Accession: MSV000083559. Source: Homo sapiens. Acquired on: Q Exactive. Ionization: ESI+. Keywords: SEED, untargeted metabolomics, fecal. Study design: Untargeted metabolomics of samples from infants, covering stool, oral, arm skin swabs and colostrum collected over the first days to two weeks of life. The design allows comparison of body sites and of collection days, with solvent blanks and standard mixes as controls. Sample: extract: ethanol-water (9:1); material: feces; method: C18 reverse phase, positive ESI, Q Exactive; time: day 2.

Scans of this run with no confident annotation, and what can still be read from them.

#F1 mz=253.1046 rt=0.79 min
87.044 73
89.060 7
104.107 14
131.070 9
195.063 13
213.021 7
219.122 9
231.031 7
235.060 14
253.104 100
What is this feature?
Likely formula C11H18O5 ([M+Na]+, ion C11H18NaO5+). (p = 0.76).
Peaks: 87.044 C4H7O2+ (C7H11NaO3 lost); 89.060 C4H9O2+ (C7H9NaO3 lost); 131.070 C6H11O3+ (C5H7NaO2 lost); 195.063 C8H12NaO4+ (C3H6O lost); 253.104 C11H18NaO5+ (precursor)

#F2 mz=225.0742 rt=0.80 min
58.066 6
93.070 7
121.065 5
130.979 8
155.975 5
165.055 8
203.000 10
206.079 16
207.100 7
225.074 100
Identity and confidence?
Ion formula probably C9H14NaO5+. A better scan would help confirm this.

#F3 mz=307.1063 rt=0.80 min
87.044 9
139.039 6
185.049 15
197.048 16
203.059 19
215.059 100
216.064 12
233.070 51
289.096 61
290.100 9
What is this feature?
Mass differences fit H2O to 289.096. Small ions: 87.044 C4H7O2+. No formula scored well. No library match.

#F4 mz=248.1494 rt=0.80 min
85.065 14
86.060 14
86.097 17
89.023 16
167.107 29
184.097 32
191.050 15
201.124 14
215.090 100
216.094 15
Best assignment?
Ion formula probably C11H22NO5+. A better scan would help confirm this. (p = 0.76).
Peaks: 85.065 C5H9O+ (C6H13NO4 lost); 89.023 C3H5O3+ (C8H17NO2 lost); 167.107 C10H15O2+ (CH7NO3 lost); 184.097 C9H14NO3+ (C2H8O2 lost)

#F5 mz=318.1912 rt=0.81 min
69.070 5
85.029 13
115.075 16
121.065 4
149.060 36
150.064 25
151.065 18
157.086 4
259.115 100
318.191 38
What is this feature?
Composition C15H28NO6+; not identified further. A better scan would help confirm this.

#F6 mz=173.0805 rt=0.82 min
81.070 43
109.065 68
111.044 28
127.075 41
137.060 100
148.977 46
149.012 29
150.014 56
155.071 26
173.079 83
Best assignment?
Mass differences fit H2O to 155.071, 2 H2O to 137.060, CH2O2 to 127.075, CH2O2 + H2O to 109.065. Small ions: 81.070 C6H9+. No formula scored well. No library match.

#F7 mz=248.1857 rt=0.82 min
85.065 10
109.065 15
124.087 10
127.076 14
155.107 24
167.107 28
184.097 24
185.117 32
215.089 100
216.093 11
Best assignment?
Likely formula C12H22O4 ([M+NH4]+, ion C12H26NO4+).

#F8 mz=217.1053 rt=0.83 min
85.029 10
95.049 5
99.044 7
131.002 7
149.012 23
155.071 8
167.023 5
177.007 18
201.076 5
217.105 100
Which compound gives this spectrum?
Ion formula probably C9H14N4NaO+. A better scan would help confirm this.

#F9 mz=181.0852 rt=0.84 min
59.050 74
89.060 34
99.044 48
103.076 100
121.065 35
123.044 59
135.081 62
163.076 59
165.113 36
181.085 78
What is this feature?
Composition C10H13O3+; not identified further. A better scan would help confirm this. (p = 0.96).
Peaks: 59.050 C3H7O+ (C7H6O2 lost); 89.060 C4H9O2+ (C6H4O lost); 99.044 C5H7O2+ (C5H6O lost); 121.065 C8H9O+ (C2H4O2 lost); 123.044 C7H7O2+ (C3H6O lost); 135.081 C9H11O+ (CH2O2 lost); 163.076 C10H11O2+ (H2O lost); 181.085 C10H13O3+ (precursor)

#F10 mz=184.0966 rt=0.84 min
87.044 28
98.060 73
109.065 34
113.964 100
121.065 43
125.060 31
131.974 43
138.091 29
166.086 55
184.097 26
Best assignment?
Composition C9H14NO3+; not identified further. (p = 0.99).
Peaks: 87.044 C4H7O2+ (C5H7NO lost); 98.060 C5H8NO+ (C4H6O2 lost); 109.065 C7H9O+ (C2H5NO2 lost); 121.065 C8H9O+ (CH5NO2 lost); 125.060 C7H9O2+ (C2H5NO lost); 138.091 C8H12NO+ (CH2O2 lost); 166.086 C9H12NO2+ (H2O lost); 184.097 C9H14NO3+ (precursor)

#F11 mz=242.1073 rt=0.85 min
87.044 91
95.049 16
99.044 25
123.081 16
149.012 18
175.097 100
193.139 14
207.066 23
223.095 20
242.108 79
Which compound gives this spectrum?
No formula scored well. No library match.

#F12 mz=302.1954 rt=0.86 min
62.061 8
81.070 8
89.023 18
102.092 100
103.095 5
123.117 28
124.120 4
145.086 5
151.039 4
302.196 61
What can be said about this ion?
[M+H]+ of C15H27NO5; best candidate, uncertain: CC1(C)CC(OC(=O)CCC(=O)O)CC(C)(C)N1CCO. (p = 0.63).
Peaks: 62.061 C2H8NO+; 81.070 C6H9+; 89.023 C3H5O3+; 102.092 C5H12NO+; 123.117 C9H15+ (C6H13NO5 lost); 145.086 C7H13O3+ (C8H15NO2 lost); 151.039 C8H7O3+ (C7H21NO2 lost); 302.196 C15H28NO5+ (precursor)
Possible structures for C15H27NO5 [M+H]+ (probability): CC1(C)CC(OC(=O)CCC(=O)O)CC(C)(C)N1CCO, p=63%; CC1(C)CC(O)CC(C)(C)N1CCOC(=O)CCC(=O)O, p=5%; CCON1C(C)(C)CC(OC(=O)CCC(=O)O)CC1(C)C, p=4%; CC(O)N1C(C)(C)CC(OC(=O)CCC(=O)O)CC1(C)C, p=3%; none of these, p=25%

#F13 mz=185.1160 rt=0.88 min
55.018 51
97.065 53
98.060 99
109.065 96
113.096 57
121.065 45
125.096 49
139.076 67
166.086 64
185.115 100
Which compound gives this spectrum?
Mass differences fit C2H4O2 to 125.096. Small ions: 55.018 C3H3O+. No formula scored well. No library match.

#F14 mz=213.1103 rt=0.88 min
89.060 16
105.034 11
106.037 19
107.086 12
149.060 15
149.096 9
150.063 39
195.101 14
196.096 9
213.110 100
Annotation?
Ion formula probably C9H18NaO4+. This spectrum alone may not be enough to confirm it.

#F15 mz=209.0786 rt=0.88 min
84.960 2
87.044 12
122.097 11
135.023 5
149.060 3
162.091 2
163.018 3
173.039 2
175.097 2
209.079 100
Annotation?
Ion formula probably C9H14NaO4+.

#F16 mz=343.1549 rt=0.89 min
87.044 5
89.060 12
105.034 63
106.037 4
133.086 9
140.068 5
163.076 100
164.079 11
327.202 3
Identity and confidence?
[M+H]+ of C20H22O5; best candidate, uncertain: Di(propylene glycol) dibenzoate, CC(COCC(C)OC(=O)c1ccccc1)OC(=O)c1ccccc1. Class: Benzene and substituted derivatives. (p = 0.60).
Peaks: 87.044 C4H7O2+; 105.034 C7H5O+; 163.076 C10H11O2+ (C10H12O3 lost)
Possible structures for C20H22O5 [M+H]+ (probability): Di(propylene glycol) dibenzoate, CC(COCC(C)OC(=O)c1ccccc1)OC(=O)c1ccccc1, p=60%; 2-(2-benzoyloxypropoxy)propyl benzoate, CC(COC(=O)c1ccccc1)OCC(C)OC(=O)c1ccccc1, p=11%; 3-(3-benzoyloxypropoxy)propyl benzoate, O=C(OCCCOCCCOC(=O)c1ccccc1)c1ccccc1, p=10%; 2-(1-benzoyloxypropan-2-yloxy)propyl benzoate, CC(COC(=O)c1ccccc1)OC(C)COC(=O)c1ccccc1, p=9%; none of these, p=10%

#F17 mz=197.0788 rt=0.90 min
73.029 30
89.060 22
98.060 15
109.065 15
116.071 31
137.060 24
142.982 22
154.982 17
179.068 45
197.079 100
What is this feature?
Likely formula C8H14O4 ([M+Na]+, ion C8H14NaO4+). A better scan would help confirm this. (p = 0.72).
Peaks: 73.029 C3H5O2+ (C5H9NaO2 lost); 89.060 C4H9O2+ (C4H5NaO2 lost); 109.065 C7H9O+ (CH5NaO3 lost); 137.060 C8H9O2+ (H5NaO2 lost); 179.068 C8H12NaO3+ (H2O lost); 197.079 C8H14NaO4+ (precursor)

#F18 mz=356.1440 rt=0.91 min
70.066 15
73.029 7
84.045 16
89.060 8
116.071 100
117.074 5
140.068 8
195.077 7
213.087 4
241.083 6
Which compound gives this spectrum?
Likely formula C15H21N3O7 ([M+H]+, ion C15H22N3O7+). (p = 0.71).
Peaks: 70.066 C4H8N+; 73.029 C3H5O2+; 84.045 C4H6NO+; 89.060 C4H9O2+; 116.071 C5H10NO2+; 195.077 C9H11N2O3+ (C6H11NO4 lost); 213.087 C9H13N2O4+ (C6H9NO3 lost); 241.083 C10H13N2O5+ (C5H9NO2 lost)
Possible structures (probability): Glu-Glu-Pro, NC(CCC(=O)O)C(=O)NC(CCC(=O)O)C(=O)N1CCCC1C(=O)O as [M+H-H2O]+, p=18%; O=C(O)CCC(NC(=O)C1CCC(=O)N1)C(=O)N1CCCC1C(=O)O as [M+H]+ (in silico), p=13%; none of these, p=69%

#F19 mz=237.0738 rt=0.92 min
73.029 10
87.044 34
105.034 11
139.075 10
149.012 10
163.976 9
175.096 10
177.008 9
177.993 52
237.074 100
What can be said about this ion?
Ion formula probably C10H14NaO5+. A better scan would help confirm this.

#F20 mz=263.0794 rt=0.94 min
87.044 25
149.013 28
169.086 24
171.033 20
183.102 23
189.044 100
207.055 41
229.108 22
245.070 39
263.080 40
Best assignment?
Mass differences fit H2O to 245.070. Small ions: 87.044 C4H7O2+. Ranked ion formulas (unconfirmed): C10H16ClN2O4+ (score 0.21, explains 77%). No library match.

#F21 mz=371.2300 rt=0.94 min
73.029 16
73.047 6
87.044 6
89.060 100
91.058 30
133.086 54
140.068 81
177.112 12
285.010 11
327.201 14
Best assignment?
[M+H]+ of C16H34O9; best candidate, uncertain: Octaethylene glycol, OCCOCCOCCOCCOCCOCCOCCOCCO. Class: Organooxygen compounds. (p = 0.50).
Peaks: 73.029 C3H5O2+; 87.044 C4H7O2+; 89.060 C4H9O2+; 133.086 C6H13O3+; 177.112 C8H17O4+ (C8H18O5 lost); 327.201 C14H31O8+ (C2H4O lost)
Possible structures for C16H34O9 [M+H]+ (probability): Octaethylene glycol, OCCOCCOCCOCCOCCOCCOCCOCCO, p=50%; none of these, p=50%

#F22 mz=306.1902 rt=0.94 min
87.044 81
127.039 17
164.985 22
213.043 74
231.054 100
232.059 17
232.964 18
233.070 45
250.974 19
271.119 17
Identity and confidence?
Ion formula probably C14H28NO6+. A better scan would help confirm this.

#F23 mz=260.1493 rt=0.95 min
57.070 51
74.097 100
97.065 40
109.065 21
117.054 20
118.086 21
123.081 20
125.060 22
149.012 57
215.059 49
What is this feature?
Ion formula probably C12H22NO5+. (p = 0.80).
Peaks: 57.070 C4H9+; 74.097 C4H12N+ (C8H10O5 lost); 97.065 C6H9O+ (C6H13NO4 lost); 109.065 C7H9O+ (C5H13NO4 lost); 117.054 C5H9O3+ (C7H13NO2 lost); 118.086 C5H12NO2+ (C7H10O3 lost); 123.081 C8H11O+ (C4H11NO4 lost); 125.060 C7H9O2+ (C5H13NO3 lost)

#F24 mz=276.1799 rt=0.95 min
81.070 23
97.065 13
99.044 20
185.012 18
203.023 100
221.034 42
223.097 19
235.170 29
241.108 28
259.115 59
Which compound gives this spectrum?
Ion formula probably C13H26NO5+. A better scan would help confirm this. Some main peaks are unassigned, so the spectrum may be mixed.

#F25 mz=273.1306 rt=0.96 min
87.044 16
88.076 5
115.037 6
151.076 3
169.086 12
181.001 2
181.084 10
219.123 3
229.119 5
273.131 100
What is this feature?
Ion formula probably C11H22NaO6+. A better scan would help confirm this. (p = 0.89).
Peaks: 87.044 C4H7O2+ (C7H15NaO4 lost); 115.037 C3H8NaO3+ (C8H14O3 lost); 151.076 C9H11O2+ (C2H11NaO4 lost); 169.086 C9H13O3+ (C2H9NaO3 lost); 181.084 C8H14NaO3+ (C3H8O3 lost); 219.123 C10H19O5+ (CH3NaO lost); 273.131 C11H22NaO6+ (precursor)

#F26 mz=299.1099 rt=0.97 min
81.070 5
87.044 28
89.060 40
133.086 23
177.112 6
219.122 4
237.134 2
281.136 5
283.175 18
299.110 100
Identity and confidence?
Small ions: 89.060 C4H9O2+, 87.044 C4H7O2+, 81.070 C6H9+. Ranked ion formulas (unconfirmed): C12H20NaO7+ (score 0.24, explains 68%). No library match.

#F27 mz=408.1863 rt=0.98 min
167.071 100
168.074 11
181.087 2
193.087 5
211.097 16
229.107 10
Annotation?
Tentatively COc1cc(CC(O)CO)cc(OC)c1OC1OC(CO)C(O)C(O)C1O or a related isomer (C17H26O10, [M+NH4]+). (p = 0.53).
Peaks: 167.071 C9H11O3+; 193.087 C11H13O3+; 211.097 C11H15O4+ (C6H15NO6 lost); 229.107 C11H17O5+ (C6H13NO5 lost)
Possible structures for C17H26O10 [M+NH4]+ (probability): COc1cc(CC(O)CO)cc(OC)c1OC1OC(CO)C(O)C(O)C1O, p=53%; Todatriol glucoside, COc1cc(CC(O)COC2OC(CO)C(O)C(O)C2O)cc(O)c1OC, p=10%; COc1cc(CC(O)COC2OC(CO)C(O)C(O)C2O)cc(OC)c1O, p=6%; none of these, p=31%

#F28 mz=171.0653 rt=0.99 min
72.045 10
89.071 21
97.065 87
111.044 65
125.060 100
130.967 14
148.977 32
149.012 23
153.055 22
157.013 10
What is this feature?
Likely formula C8H10O4 ([M+H]+, ion C8H11O4+). (p = 0.86).
Peaks: 97.065 C6H9O+ (C2H2O3 lost); 111.044 C6H7O2+ (C2H4O2 lost); 125.060 C7H9O2+ (CH2O2 lost); 153.055 C8H9O3+ (H2O lost)

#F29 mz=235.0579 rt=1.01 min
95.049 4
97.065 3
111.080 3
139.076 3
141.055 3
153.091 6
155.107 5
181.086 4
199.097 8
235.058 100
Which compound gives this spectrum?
Ion formula probably C10H12NaO5+. This ion alone may not settle the call. (p = 0.81).
Peaks: 95.049 C6H7O+ (C4H5NaO4 lost); 97.065 C6H9O+ (C4H3NaO4 lost); 111.080 C7H11O+ (C3HNaO4 lost); 139.076 C8H11O2+ (C2HNaO3 lost); 141.055 C7H9O3+ (C3H3NaO2 lost); 235.058 C10H12NaO5+ (precursor)

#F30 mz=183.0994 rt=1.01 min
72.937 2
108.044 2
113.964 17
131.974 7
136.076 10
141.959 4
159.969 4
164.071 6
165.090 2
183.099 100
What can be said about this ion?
Composition C6H11N6O+; not identified further. A better scan would help confirm this.

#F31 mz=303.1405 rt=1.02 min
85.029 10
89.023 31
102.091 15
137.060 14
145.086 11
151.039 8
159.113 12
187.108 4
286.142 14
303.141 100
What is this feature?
Small ions: 89.023 C3H5O3+, 85.029 C4H5O2+. No formula scored well. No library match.

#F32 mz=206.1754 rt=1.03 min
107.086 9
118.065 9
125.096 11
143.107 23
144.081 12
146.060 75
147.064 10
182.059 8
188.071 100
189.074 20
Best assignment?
Ion formula probably C10H24NO3+. A better scan would help confirm this. Some main peaks are unassigned, so the spectrum may be mixed.

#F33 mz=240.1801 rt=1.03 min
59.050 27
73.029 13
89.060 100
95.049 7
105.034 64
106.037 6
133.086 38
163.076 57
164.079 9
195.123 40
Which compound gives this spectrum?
Ion formula probably C10H26NO5+. Class: Organooxygen compounds. (p = 0.68).
Peaks: 59.050 C3H7O+ (C7H19NO4 lost); 73.029 C3H5O2+ (C7H21NO3 lost); 89.060 C4H9O2+ (C6H17NO3 lost); 95.049 C6H7O+ (C4H19NO4 lost); 195.123 C8H19O5+ (C2H7N lost)
Possible structures for C10H22O5 [M+NH4]+ (probability): 3,6,9,12-Tetraoxatetradecan-1-ol, CCOCCOCCOCCOCCO, p=26%; Tetraglyme, COCCOCCOCCOCCOC, p=5%; none of these, p=69%

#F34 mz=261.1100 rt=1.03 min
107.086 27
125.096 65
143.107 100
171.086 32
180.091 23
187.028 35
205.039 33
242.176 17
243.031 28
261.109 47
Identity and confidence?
Ion formula probably C13H18NaO4+. A better scan would help confirm this. (p = 0.68).
Peaks: 107.086 C8H11+ (C5H7NaO4 lost); 125.096 C8H13O+ (C5H5NaO3 lost); 143.107 C8H15O2+ (C5H3NaO2 lost); 261.109 C13H18NaO4+ (precursor)
